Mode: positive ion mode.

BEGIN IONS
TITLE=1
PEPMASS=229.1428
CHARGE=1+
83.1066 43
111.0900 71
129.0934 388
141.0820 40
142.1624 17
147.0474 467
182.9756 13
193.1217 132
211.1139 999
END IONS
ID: Ion formula probably C12H21O4+. This scan alone may not settle the call. Much of the strong signal is not assigned to this ion. Retention time: 7.3 min.

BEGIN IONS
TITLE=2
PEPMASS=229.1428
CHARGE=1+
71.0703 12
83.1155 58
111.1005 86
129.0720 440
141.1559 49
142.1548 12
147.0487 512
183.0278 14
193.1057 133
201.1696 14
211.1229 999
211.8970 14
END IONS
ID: Ion formula probably C12H21O4+. This scan alone may not settle the call. Much of the strong signal is not assigned to this ion. Retention time: 7.4 min.

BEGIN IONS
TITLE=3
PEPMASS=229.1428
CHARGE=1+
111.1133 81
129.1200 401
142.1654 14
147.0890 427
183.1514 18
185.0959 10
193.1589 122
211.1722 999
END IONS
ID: Ion formula probably C12H21O4+. This scan alone may not settle the call. Much of the strong signal is not assigned to this ion. Retention time: 7.4 min.

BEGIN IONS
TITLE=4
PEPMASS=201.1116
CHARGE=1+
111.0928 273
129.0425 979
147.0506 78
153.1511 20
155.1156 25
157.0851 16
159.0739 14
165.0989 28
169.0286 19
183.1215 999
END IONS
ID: Ion formula probably C10H17O4+. This scan alone may not settle the call. Much of the strong signal is not assigned to this ion. Retention time: 7.4 min.

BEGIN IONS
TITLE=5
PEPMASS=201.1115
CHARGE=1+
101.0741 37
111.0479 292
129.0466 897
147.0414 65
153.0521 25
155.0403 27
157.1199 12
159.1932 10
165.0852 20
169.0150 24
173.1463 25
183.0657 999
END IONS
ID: Ion formula probably C10H17O4+. This scan alone may not settle the call. Much of the strong signal is not assigned to this ion. Retention time: 7.4 min.

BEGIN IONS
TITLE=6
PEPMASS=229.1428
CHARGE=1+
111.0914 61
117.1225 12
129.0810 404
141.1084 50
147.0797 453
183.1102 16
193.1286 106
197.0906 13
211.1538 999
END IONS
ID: Ion formula probably C12H21O4+. This scan alone may not settle the call. Much of the strong signal is not assigned to this ion. Retention time: 7.4 min.

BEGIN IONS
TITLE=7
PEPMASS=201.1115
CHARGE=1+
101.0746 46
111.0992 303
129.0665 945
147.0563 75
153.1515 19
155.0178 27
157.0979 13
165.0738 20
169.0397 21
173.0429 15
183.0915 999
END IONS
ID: Ion formula probably C10H17O4+. This scan alone may not settle the call. Much of the strong signal is not assigned to this ion. Retention time: 7.3 min.

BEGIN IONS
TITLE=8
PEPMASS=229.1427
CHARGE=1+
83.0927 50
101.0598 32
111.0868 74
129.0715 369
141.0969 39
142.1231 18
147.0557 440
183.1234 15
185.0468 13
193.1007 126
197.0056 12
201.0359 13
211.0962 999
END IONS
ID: The ion is C12H21O4+. This scan alone may not settle the call. Much of the strong signal is not assigned to this ion. Retention time: 7.3 min.

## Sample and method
Sample origin: Homo sapiens
Mass spectrometer: LTQ Orbitrap Velos (Thermo Scientific)
Sample metadata: material: maternal plasma
Dataset: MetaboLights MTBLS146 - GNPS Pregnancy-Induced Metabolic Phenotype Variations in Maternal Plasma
